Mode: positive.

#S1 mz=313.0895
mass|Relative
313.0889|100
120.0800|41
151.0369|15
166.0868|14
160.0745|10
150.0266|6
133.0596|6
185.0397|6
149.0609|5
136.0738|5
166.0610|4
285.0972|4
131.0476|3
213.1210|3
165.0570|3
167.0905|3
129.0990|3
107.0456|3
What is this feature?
Losses from the precursor: C6H10O5 to 151.0369. By mass alone: 120.0800 C8H10N+. Formula: undetermined. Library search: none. Retention time: 0.5 min.

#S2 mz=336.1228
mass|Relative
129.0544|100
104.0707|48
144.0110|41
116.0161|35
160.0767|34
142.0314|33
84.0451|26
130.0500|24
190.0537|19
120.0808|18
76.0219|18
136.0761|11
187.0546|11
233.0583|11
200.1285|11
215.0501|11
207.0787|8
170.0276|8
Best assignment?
Tentatively Glutathione ethyl ester, CCOC(=O)CNC(=O)C(CS)NC(=O)CCC(N)C(=O)O or a related isomer (C12H21N3O6S, [M+H]+). Retention time: 0.5 min.
Peak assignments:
m/z 76.0219 C2H6NS+
m/z 84.0451 C4H6NO+
m/z 104.0707 C4H10NO2+
m/z 116.0161 C4H6NOS+
m/z 120.0808 C8H10N+
m/z 129.0544 C6H9O3+
m/z 130.0500 C5H8NO3+
m/z 136.0761 C8H10NO+
m/z 142.0314 C6H8NOS+ (C6H14N2O5 lost)
m/z 144.0110 C5H6NO2S+ (C7H16N2O4 lost)
m/z 200.1285 C10H18NO3+ (C2H4N2O3S lost)
m/z 207.0787 C7H15N2O3S+ (C5H7NO3 lost)
m/z 215.0501 C11H9N3S+•
m/z 233.0583 C8H13N2O4S+ (C4H9NO2 lost)
Candidates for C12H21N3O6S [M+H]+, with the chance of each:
Glutathione ethyl ester, CCOC(=O)CNC(=O)C(CS)NC(=O)CCC(N)C(=O)O (0.59)
something else (0.41)

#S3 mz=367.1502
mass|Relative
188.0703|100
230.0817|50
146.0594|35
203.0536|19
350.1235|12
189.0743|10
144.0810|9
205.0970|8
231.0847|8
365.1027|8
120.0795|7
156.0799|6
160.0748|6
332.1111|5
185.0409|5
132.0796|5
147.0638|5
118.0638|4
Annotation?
Tentatively 1-beta-D-Glucopyranosyl-L-tryptophan, NC(Cc1cn(C2OC(CO)C(O)C(O)C2O)c2ccccc12)C(=O)O or a related isomer (C17H22N2O7, [M+H]+). Retention time: 0.5 min.
Peak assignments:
m/z 118.0638 C8H8N+
m/z 120.0795 C8H10N+
m/z 132.0796 C9H10N+
m/z 144.0810 C10H10N+
m/z 146.0594 C9H8NO+
m/z 156.0799 C11H10N+
m/z 160.0748 C10H10NO+
m/z 188.0703 C11H10NO2+ (C6H13NO5 lost)
m/z 203.0536 C8H11O6+ (C9H12N2O lost)
m/z 205.0970 C11H13N2O2+ (C6H10O5 lost)
m/z 332.1111 C17H18NO6+ (H2O + NH3 lost)
m/z 350.1235 C17H20NO7+ (NH3 lost)
Candidates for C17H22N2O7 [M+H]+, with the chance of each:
Tryptophan 2-C-mannoside, NC(Cc1c(C2OC(CO)C(O)C(O)C2O)[nH]c2ccccc12)C(=O)O (0.29)
1-beta-D-Glucopyranosyl-L-tryptophan, NC(Cc1cn(C2OC(CO)C(O)C(O)C2O)c2ccccc12)C(=O)O (0.09)
NC(Cc1c[nH]c2ccccc12)C(=O)OC1C(O)OC(CO)C(O)C1O (0.04)
something else (0.58)

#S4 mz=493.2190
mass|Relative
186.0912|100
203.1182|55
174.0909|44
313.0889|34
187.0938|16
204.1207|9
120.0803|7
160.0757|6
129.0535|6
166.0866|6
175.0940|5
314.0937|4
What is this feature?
By mass alone: 166.0866 C9H12NO2+, 120.0803 C8H10N+. Formula: undetermined. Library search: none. Retention time: 0.6 min.

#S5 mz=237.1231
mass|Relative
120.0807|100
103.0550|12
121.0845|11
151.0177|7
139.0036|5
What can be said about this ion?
C12H17N2O3+; most likely C12H16N2O3 as [M+H]+. No structure assigned. This scan alone may not settle the call. Retention time: 0.7 min.
Peak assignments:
m/z 120.0807 C8H10N+ (C4H7NO3 lost)

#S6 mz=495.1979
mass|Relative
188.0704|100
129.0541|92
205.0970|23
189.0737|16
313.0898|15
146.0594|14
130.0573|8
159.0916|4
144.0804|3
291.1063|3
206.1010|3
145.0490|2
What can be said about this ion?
By mass alone: 129.0541 C6H9O3+. Ranked ion formulas (unconfirmed): C23H31N2O10+ (score 0.18, explains 88%). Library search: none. Retention time: 0.7 min.

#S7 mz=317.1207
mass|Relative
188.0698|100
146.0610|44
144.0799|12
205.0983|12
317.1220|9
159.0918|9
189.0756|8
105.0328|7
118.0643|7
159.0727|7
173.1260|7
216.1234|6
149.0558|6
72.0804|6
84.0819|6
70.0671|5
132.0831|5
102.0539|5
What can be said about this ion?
Composition C12H22NaO8+; not identified further. This scan alone may not settle the call. Retention time: 0.9 min.

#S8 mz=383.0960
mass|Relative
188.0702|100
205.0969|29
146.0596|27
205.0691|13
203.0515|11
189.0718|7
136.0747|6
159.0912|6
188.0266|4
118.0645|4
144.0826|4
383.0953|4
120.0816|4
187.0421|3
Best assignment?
Ion formula probably C15H20NaO10+. This scan alone may not settle the call. Much of the strong signal is not assigned to this ion. Retention time: 1.0 min.

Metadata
Source given for the study: food metagenome
Acquired on: maXis
Setting: liquid
Material: beverage
Method: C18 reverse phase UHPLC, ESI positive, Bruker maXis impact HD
Extract: ethanol-water (9:1)
Food category: beverage_nonalcoholic
Study: GFOP - Food - Beverage - Data set 1
Accession: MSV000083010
